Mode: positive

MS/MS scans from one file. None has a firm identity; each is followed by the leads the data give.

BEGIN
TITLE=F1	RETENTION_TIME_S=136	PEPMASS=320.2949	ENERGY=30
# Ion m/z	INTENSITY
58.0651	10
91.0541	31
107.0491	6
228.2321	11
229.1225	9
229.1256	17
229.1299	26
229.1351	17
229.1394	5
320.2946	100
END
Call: Composition C21H38NO+; not identified further.

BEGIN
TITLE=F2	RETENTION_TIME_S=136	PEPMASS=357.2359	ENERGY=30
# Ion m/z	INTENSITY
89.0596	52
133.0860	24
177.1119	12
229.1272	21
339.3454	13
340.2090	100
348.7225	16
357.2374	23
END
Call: Formula candidates: C16H34N2NaO5+, score 0.49. Mass differences fit NH3 to 340.2090. Small ions: 133.0860 C6H13O3+, 89.0596 C4H9O2+. Possible markers: 133.0860 (polyethylene glycol unit), 89.0596 (polyethylene glycol unit).

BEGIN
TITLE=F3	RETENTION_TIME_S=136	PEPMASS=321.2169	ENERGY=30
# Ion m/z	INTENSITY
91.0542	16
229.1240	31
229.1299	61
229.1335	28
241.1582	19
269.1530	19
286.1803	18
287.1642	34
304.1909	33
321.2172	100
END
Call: Tentative composition C18H29N2O3+.

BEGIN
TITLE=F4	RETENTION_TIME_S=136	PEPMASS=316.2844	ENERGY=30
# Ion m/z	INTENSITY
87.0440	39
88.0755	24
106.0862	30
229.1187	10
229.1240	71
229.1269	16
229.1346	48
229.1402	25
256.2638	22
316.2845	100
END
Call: Tentative composition C18H38NO3+.

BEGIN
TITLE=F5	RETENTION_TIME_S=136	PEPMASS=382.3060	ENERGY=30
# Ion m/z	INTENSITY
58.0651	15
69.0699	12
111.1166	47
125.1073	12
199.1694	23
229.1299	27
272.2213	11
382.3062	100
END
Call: Tentative composition C21H40N3O3+.
Candidates for C21H39N3O3 [M+H]+, with the chance of each: CC1(C)CC(N2C(=O)OC3(CC(C)(C)NC(C)(C)C3)C2(C)O)CC(C)(C)N1, p=0.12; COCCN(C)CCN1CC2(CCN(C3CCCCCCC3)CC2)OC1=O, p=0.04; something else, p=0.84
Fragment ions: m/z 382.3062 C21H40N3O3+ precursor; m/z 272.2213 C15H30NO3+ (C6H10N2 lost); m/z 199.1694 C12H23O2+ (C9H17N3O lost); m/z 125.1073 C7H13N2+; m/z 111.1166 C8H15+; m/z 69.0699 C5H9+; m/z 58.0651 C3H8N+

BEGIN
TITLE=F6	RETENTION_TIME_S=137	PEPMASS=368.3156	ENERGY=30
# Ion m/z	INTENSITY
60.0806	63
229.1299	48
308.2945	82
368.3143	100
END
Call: C22H42NO3+; most likely C22H41NO3 as [M+H]+. No structure assigned.
Candidates for C22H41NO3 [M+H]+, with the chance of each: 3-O-acetylspectaline, CC(=O)CCCCCCCCCCCCC1CCC(OC(C)=O)C(C)N1, p=0.48; 2-[[(Z)-octadec-9-enoyl]amino]ethyl acetate, CCCCCCCCC=CCCCCCCCC(=O)NCCOC(C)=O, p=0.07; something else, p=0.45
Fragment ions: m/z 368.3143 C22H42NO3+ precursor; m/z 308.2945 C20H38NO+ (C2H4O2 lost); m/z 60.0806 C3H10N+

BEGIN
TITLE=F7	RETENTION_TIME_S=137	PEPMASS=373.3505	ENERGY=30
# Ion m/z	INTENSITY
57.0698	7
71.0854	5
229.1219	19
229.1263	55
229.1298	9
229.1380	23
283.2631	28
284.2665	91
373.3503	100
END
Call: Composition C22H46NO3+; not identified further. What was isolated is the M+1 isotope of that ion.

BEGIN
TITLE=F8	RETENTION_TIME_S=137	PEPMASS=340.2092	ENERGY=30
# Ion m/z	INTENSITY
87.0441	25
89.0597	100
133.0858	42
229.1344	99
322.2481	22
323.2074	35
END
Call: Small ions: 133.0858 C6H13O3+, 89.0597 C4H9O2+, 87.0441 C4H7O2+. Possible markers: 133.0858 (polyethylene glycol unit), 89.0597 (polyethylene glycol unit).

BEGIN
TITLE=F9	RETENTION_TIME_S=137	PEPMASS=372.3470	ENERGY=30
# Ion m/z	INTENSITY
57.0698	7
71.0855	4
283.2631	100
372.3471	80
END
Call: Likely 2-hexadecanoyloxyethyl-(2-hydroxyethyl)-dimethylazanium, CCCCCCCCCCCCCCCC(=O)OCC[N+](C)(C)CCO or a close isomer (C22H46NO3, [M]+).
Candidates for C22H46NO3 [M]+, with the chance of each: 2-hexadecanoyloxyethyl-(2-hydroxyethyl)-dimethylazanium, CCCCCCCCCCCCCCCC(=O)OCC[N+](C)(C)CCO, p=0.72; something else, p=0.28
Fragment ions: m/z 372.3471 C22H46NO3+ precursor; m/z 283.2631 C18H35O2+ (C4H11NO lost); m/z 71.0855 C5H11+; m/z 57.0698 C4H9+

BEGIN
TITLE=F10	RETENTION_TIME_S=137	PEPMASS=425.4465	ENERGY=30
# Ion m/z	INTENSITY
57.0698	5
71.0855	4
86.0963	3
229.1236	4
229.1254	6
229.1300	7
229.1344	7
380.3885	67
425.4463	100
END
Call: Tentatively N-[3-(dimethylamino)propyl]docosanamide, CCCCCCCCCCCCCCCCCCCCCC(=O)NCCCN(C)C or a related isomer (C27H56N2O, [M+H]+).
Candidates for C27H56N2O [M+H]+, with the chance of each: N-[3-(dimethylamino)propyl]docosanamide, CCCCCCCCCCCCCCCCCCCCCC(=O)NCCCN(C)C, p=0.68; something else, p=0.32
Fragment ions: m/z 425.4463 C27H57N2O+ precursor; m/z 380.3885 C25H50NO+ (C2H7N lost); m/z 86.0963 C5H12N+; m/z 71.0855 C5H11+; m/z 57.0698 C4H9+

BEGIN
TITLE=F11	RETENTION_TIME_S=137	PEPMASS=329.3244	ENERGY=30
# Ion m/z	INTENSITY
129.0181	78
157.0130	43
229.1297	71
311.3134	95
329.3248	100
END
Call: Composition C20H42NO2+; not identified further. What was isolated is the M+1 isotope of that ion.

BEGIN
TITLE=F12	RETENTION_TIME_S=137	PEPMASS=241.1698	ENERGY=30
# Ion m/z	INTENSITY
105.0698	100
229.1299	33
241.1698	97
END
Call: C16H21N2+; most likely C16H20N2 as [M+H]+. No structure assigned.

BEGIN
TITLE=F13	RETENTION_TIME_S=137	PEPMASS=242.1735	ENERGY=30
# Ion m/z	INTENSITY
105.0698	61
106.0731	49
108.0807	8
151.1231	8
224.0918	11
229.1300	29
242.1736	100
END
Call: Tentative composition C16H21N2+. What was isolated is the M+1 isotope of that ion.

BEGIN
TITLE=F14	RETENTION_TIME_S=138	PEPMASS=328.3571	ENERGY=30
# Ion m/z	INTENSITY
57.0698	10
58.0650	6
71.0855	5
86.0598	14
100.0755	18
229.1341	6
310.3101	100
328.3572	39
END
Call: Small ions: 100.0755 C5H10NO+, 86.0598 C4H8NO+, 58.0650 C3H8N+, 57.0698 C4H9+.

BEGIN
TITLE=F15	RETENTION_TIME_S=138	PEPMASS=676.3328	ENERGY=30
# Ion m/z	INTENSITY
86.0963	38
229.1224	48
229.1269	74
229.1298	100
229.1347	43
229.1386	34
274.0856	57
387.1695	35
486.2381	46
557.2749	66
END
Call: Small ions: 86.0963 C5H12N+. Possible markers: 86.0963 (leucine or isoleucine immonium).

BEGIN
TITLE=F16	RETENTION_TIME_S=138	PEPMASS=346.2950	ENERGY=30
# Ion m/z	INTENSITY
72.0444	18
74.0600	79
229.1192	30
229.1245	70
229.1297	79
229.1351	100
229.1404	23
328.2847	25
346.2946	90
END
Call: Mass differences fit H2O to 328.2847. Small ions: 74.0600 C3H8NO+, 72.0444 C3H6NO+.

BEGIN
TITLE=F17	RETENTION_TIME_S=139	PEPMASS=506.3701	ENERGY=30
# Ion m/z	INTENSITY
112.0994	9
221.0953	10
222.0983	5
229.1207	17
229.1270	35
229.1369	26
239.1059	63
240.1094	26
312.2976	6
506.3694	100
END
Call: C26H53N2O5S+; most likely C26H52N2O5S as [M+H]+. No structure assigned. What was isolated is the M+1 isotope of that ion.

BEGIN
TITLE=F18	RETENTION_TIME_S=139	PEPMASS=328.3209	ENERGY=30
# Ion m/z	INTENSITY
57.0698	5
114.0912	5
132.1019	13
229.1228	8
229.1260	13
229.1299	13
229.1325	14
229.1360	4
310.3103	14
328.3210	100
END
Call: Composition C20H42NO2+; not identified further.

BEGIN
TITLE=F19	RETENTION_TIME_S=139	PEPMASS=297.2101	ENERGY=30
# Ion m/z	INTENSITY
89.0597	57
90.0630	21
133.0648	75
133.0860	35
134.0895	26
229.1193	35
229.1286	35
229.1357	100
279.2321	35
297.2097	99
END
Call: Tentative composition C13H30NO6+. What was isolated is the M+1 isotope of that ion.

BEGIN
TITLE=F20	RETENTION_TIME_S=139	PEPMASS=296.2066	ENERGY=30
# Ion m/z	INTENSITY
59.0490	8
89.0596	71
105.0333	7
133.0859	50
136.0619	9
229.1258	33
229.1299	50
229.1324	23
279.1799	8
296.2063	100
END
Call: Tentative composition C13H30NO6+.
Fragment ions: m/z 296.2063 C13H30NO6+ precursor; m/z 279.1799 C13H27O6+ (NH3 lost); m/z 133.0859 C6H13O3+ (C7H17NO3 lost); m/z 105.0333 C7H5O+ (C6H25NO5 lost); m/z 89.0596 C4H9O2+; m/z 59.0490 C3H7O+

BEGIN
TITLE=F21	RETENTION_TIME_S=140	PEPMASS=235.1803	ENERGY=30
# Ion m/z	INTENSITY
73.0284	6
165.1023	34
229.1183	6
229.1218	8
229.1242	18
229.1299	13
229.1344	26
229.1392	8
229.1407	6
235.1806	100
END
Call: Tentative composition C14H23N2O+.

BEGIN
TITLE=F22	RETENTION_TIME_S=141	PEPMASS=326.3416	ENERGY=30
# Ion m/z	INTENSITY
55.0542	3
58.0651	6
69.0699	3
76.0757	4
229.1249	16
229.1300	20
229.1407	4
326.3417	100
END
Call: Small ions: 76.0757 C3H10NO+, 69.0699 C5H9+, 58.0651 C3H8N+, 55.0542 C4H7+.

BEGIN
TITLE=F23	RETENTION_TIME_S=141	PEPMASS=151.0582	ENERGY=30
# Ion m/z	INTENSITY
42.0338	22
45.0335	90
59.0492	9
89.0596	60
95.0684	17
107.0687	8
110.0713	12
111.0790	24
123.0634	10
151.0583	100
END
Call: Composition C8H8NO2+; not identified further. What was isolated is the M+1 isotope of that ion.

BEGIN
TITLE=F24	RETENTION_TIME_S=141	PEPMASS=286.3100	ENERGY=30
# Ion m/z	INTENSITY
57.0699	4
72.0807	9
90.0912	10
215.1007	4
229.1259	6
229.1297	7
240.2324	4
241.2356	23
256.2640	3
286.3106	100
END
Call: Tentative composition C18H40NO+.

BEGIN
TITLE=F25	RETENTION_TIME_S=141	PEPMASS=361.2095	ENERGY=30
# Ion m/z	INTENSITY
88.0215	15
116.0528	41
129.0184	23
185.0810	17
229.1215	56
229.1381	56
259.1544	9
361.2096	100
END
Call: Tentative composition C18H30N2NaO4+. This ion alone may not settle the call.

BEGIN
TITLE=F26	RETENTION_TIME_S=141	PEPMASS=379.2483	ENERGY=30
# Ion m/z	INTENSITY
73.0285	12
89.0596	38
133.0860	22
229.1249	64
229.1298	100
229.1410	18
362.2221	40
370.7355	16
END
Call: Mass differences fit NH3 to 362.2221. Small ions: 133.0860 C6H13O3+, 89.0596 C4H9O2+, 73.0285 C3H5O2+. Possible markers: 133.0860 (polyethylene glycol unit), 89.0596 (polyethylene glycol unit).

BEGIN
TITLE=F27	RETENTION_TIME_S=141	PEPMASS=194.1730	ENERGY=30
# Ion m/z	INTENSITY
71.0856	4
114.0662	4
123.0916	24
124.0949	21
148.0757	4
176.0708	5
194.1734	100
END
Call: Composition C12H21N2+; not identified further. What was isolated is the M+1 isotope of that ion.

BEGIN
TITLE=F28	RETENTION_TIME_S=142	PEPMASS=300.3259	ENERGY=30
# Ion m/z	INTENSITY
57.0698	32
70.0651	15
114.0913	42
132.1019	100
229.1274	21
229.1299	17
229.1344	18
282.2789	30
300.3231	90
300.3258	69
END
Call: Small ions: 70.0651 C4H8N+, 57.0698 C4H9+. Possible markers: 70.0651 (proline immonium).

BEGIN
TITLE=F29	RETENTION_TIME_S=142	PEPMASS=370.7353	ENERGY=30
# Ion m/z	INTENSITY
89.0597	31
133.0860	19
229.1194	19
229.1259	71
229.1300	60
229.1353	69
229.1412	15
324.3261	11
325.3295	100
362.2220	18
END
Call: Small ions: 133.0860 C6H13O3+, 89.0597 C4H9O2+. Possible markers: 133.0860 (polyethylene glycol unit), 89.0597 (polyethylene glycol unit).

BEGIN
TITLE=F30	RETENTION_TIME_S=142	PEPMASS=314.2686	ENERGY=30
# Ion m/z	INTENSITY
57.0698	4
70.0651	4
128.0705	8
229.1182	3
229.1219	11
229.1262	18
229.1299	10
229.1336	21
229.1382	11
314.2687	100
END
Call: Small ions: 128.0705 C6H10NO2+, 70.0651 C4H8N+, 57.0698 C4H9+. Possible markers: 70.0651 (proline immonium).
